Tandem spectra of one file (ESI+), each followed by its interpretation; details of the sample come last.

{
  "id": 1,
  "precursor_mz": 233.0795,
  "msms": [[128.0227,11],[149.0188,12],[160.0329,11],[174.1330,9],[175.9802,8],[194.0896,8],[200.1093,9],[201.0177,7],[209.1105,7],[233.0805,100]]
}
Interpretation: Tentative composition C11H14NaO4+. This scan alone may not settle the call. Elutes at 3.3 min.

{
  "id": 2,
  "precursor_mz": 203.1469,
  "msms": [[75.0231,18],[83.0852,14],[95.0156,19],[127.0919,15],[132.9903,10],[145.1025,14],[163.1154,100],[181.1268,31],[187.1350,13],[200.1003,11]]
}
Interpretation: Small ions: 83.0852 C6H11+. Elutes at 3.2 min.

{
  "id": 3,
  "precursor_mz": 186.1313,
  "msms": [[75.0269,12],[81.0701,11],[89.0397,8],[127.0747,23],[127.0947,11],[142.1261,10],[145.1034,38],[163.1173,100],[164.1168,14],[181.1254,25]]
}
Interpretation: Small ions: 81.0701 C6H9+. Elutes at 3.2 min.

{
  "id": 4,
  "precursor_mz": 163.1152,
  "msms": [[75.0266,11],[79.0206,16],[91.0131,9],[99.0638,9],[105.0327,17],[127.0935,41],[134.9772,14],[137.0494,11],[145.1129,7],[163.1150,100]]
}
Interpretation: Tentative composition C8H19OS+. This scan alone may not settle the call. Elutes at 3.2 min.

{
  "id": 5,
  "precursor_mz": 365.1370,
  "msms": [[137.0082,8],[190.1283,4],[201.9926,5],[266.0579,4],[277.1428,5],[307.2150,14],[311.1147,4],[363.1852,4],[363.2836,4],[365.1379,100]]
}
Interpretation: Tentative composition C20H22NaO5+. This scan alone may not settle the call. Elutes at 3.3 min.

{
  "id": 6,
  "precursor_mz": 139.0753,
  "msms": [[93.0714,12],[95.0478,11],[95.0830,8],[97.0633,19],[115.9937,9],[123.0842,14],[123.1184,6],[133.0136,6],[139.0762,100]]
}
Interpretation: Composition C8H11O2+; not identified further. This scan alone may not settle the call. Elutes at 3.4 min.

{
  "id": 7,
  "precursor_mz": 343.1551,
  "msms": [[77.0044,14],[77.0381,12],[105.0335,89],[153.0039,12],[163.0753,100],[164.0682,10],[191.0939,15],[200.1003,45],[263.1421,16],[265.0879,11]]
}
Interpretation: Likely Di(propylene glycol) dibenzoate, CC(COCC(C)OC(=O)c1ccccc1)OC(=O)c1ccccc1 or a close isomer (C20H22O5, [M+H]+). Confidence 0.74. Elutes at 3.4 min.
Annotated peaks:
77.0381 C6H5+
105.0335 C7H5O+
163.0753 C10H11O2+
263.1421 C19H19O+
265.0879 C17H13O3+
Ranked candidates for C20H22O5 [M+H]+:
Di(propylene glycol) dibenzoate, CC(COCC(C)OC(=O)c1ccccc1)OC(=O)c1ccccc1, p=43%
3-(3-benzoyloxypropoxy)propyl benzoate, O=C(OCCCOCCCOC(=O)c1ccccc1)c1ccccc1, p=12%
3-(2-benzoyloxypropoxy)propyl benzoate, CC(COCCCOC(=O)c1ccccc1)OC(=O)c1ccccc1, p=12%
2-(2-benzoyloxypropoxy)propyl benzoate, CC(COC(=O)c1ccccc1)OCC(C)OC(=O)c1ccccc1, p=8%
not listed, p=25%

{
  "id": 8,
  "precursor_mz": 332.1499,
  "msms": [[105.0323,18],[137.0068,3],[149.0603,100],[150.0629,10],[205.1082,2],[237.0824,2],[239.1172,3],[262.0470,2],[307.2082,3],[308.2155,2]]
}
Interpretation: Composition C18H22NO5+; not identified further. This scan alone may not settle the call. Confidence 0.95. Elutes at 3.3 min.
Annotated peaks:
149.0603 C9H9O2+

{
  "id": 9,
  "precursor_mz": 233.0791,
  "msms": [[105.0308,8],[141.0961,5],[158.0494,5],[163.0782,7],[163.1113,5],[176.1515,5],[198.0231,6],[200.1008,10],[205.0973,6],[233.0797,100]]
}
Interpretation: Tentative composition C11H14NaO4+. This scan alone may not settle the call. Elutes at 3.3 min.

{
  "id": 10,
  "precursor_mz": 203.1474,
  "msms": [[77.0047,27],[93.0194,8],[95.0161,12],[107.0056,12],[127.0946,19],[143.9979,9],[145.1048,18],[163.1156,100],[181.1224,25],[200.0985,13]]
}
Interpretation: Unknown. Elutes at 3.4 min.

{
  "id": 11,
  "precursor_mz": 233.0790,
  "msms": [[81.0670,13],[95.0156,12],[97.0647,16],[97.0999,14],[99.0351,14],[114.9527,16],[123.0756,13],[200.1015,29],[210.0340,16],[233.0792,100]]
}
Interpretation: Tentative composition C11H14NaO4+. This scan alone may not settle the call. Elutes at 3.1 min.

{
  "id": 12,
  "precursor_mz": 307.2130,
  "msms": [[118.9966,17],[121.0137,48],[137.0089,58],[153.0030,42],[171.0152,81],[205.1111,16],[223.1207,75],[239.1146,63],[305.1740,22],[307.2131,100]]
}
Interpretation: No annotation. Elutes at 3.4 min.

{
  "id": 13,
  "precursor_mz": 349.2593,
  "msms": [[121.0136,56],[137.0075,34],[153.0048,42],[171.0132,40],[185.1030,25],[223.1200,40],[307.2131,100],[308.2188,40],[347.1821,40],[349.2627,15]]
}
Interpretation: Neutral losses: C3H6 to 307.2131. Elutes at 3.3 min.

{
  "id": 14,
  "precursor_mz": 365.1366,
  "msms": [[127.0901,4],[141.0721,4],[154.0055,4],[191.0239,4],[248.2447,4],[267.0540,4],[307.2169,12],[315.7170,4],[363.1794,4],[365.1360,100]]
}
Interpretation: Tentative composition C20H22NaO5+. This scan alone may not settle the call. Elutes at 3.3 min.

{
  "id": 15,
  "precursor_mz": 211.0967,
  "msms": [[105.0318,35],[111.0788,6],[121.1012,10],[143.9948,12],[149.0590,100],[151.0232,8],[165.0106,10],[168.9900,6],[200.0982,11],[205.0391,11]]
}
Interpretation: [M+H]+ of C11H14O4, probably 2-(2-Hydroxyethoxy)ethyl benzoate, O=C(OCCOCCO)c1ccccc1. Confidence 0.72. Elutes at 3.3 min.
Annotated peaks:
121.1012 C9H13+
149.0590 C9H9O2+ (*CCOC(=O)c1ccccc1)
Ranked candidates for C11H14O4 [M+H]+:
2-(2-Hydroxyethoxy)ethyl benzoate, O=C(OCCOCCO)c1ccccc1, p=72%
not listed, p=28%

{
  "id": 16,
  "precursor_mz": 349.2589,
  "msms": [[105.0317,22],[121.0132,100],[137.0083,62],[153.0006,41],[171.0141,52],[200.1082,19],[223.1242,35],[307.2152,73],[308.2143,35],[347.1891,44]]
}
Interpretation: No confident match or formula. Elutes at 3.2 min.

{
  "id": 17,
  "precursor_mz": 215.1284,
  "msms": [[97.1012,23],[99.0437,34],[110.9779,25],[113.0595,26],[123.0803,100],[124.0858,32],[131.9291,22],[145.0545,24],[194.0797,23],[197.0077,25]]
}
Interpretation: Tentative composition C11H19O4+. Much of the strong signal is not assigned to this ion. Elutes at 3.4 min.

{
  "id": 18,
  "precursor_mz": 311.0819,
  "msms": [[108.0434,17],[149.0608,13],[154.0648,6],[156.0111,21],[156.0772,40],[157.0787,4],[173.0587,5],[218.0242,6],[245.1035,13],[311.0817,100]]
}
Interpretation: [M+H]+ of C12H14N4O4S, probably Sulfadimethoxine, COc1cc(NS(=O)(=O)c2ccc(N)cc2)nc(OC)n1. Class: Benzene and substituted derivatives. Confidence 0.75. Elutes at 3.2 min.
Annotated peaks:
149.0608 C9H9O2+
156.0111 C6H6NO2S+ (*S(=O)(=O)c1ccc(N)cc1)
156.0772 C6H10N3O2+ (*Nc1cc(OC)nc(OC)n1)
218.0242 C6H8N3O4S+ (*S(=O)(=O)Nc1cc(OC)nc(OC)n1)
245.1035 C12H13N4O2+
311.0817 C12H15N4O4S+ precursor
Ranked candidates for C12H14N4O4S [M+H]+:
Sulfadimethoxine, COc1cc(NS(=O)(=O)c2ccc(N)cc2)nc(OC)n1, p=75%
sulphamoprine, COc1cc(OC)nc(NS(=O)(=O)c2ccc(N)cc2)n1, p=17%
Sulfadoxine, COc1ncnc(NS(=O)(=O)c2ccc(N)cc2)c1OC, p=4%
not listed, p=4%

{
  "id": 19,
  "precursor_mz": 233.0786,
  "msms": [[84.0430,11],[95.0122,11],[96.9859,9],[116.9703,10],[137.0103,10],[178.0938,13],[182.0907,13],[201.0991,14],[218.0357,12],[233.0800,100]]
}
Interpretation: Tentative composition C11H14NaO4+. This scan alone may not settle the call. Elutes at 3.4 min.

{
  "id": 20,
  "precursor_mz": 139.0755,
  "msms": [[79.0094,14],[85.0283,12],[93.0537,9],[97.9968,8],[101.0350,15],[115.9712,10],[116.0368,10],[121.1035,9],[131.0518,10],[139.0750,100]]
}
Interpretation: Tentative composition C8H11O2+. Elutes at 3.4 min.

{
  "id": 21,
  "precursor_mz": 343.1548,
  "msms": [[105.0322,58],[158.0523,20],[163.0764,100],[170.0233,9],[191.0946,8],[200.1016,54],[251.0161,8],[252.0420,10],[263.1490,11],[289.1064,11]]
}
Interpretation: Likely Di(propylene glycol) dibenzoate, CC(COCC(C)OC(=O)c1ccccc1)OC(=O)c1ccccc1 or a close isomer (C20H22O5, [M+H]+). Elutes at 3.4 min.

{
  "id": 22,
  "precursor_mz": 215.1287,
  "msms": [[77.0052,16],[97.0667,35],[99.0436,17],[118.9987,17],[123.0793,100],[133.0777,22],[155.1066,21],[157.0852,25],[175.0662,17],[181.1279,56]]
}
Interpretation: Tentative composition C11H19O4+. Much of the strong signal is not assigned to this ion. Elutes at 3.3 min.

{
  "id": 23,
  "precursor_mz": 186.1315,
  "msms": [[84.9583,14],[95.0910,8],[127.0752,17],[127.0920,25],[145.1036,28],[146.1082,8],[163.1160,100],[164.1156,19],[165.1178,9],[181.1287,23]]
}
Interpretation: No confident match or formula. Elutes at 3.1 min.

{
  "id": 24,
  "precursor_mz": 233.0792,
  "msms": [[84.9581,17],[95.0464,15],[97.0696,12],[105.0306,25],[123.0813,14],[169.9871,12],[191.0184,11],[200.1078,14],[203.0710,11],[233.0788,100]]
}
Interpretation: C11H14NaO4+; most likely C11H14O4 as [M+Na]+. No structure assigned. Elutes at 3.3 min.

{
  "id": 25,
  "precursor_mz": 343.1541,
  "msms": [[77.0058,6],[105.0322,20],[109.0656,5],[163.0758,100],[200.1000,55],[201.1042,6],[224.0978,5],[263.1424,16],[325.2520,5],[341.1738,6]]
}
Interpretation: Likely Di(propylene glycol) dibenzoate, CC(COCC(C)OC(=O)c1ccccc1)OC(=O)c1ccccc1 or a close isomer (C20H22O5, [M+H]+). Confidence 0.74. Elutes at 3.4 min.
Annotated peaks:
109.0656 C7H9O+
163.0758 C10H11O2+
263.1424 C19H19O+
Ranked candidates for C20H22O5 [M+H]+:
Di(propylene glycol) dibenzoate, CC(COCC(C)OC(=O)c1ccccc1)OC(=O)c1ccccc1, p=43%
2-(2-benzoyloxypropoxy)propyl benzoate, CC(COC(=O)c1ccccc1)OCC(C)OC(=O)c1ccccc1, p=7%
3-(3-benzoyloxypropoxy)propyl benzoate, O=C(OCCCOCCCOC(=O)c1ccccc1)c1ccccc1, p=6%
not listed, p=44%

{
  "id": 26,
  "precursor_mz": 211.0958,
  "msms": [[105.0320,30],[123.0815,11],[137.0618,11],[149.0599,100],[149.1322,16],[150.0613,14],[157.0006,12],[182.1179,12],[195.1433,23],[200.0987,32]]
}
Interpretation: Tentative composition C11H15O4+. This scan alone may not settle the call. Much of the strong signal is not assigned to this ion. Elutes at 3.4 min.

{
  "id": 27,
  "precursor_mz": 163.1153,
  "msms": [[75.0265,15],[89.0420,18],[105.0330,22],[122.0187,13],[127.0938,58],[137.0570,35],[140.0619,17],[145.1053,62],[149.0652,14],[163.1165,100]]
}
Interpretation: Tentative composition C8H19OS+. Elutes at 3.1 min.

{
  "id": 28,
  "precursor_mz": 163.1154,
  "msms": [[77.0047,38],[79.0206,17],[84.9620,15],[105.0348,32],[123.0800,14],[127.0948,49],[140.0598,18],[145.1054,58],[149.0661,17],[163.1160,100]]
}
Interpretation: C8H19OS+; most likely C8H18OS as [M+H]+. No structure assigned. Elutes at 3.1 min.

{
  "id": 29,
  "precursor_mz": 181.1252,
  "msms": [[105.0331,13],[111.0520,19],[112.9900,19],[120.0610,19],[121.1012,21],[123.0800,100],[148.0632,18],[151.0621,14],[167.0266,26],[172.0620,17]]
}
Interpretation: No annotation. Elutes at 3.4 min.

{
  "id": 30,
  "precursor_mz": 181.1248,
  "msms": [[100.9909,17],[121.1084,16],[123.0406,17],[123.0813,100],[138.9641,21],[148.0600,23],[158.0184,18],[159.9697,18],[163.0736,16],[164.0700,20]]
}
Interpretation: Small ions: 123.0813 C8H11O+. Elutes at 3.4 min.

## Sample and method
MS platform: maXis
Sample: run type: blank
Data set: CMI - UVA Fecal Metabolomics 10.11.2018
